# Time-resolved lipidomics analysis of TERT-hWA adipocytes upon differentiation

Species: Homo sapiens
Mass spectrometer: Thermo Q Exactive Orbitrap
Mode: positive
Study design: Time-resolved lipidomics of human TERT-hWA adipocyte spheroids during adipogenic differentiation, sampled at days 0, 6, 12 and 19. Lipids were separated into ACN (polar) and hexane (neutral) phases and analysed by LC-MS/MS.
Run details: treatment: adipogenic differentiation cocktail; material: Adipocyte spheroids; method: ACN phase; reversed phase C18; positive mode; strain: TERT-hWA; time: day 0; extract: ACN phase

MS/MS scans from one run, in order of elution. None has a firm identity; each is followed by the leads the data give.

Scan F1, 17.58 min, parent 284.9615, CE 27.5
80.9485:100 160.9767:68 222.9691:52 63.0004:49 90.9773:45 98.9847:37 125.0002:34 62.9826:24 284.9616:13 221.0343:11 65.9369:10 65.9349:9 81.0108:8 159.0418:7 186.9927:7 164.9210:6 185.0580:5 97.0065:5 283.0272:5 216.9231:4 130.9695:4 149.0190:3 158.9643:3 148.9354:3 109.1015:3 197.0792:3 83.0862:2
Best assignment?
C6H12Cl3O4P, seen as [M+H]+; assigned to Tris(2-chloroethyl) phosphate, O=P(OCCCl)(OCCCl)OCCCl. The spectrum may be mixed.

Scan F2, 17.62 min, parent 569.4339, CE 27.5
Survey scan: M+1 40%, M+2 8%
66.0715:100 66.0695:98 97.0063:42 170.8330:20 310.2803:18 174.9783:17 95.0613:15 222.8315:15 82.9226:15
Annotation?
Composition C35H62KO3+; not identified further. Another ion of the same compound would help confirm this. Some main peaks are unassigned, so the spectrum may be mixed.

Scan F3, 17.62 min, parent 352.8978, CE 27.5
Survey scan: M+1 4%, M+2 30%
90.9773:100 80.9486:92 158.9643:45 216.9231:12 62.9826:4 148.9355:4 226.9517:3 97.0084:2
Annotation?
Likely inorganic or metal-containing ion.
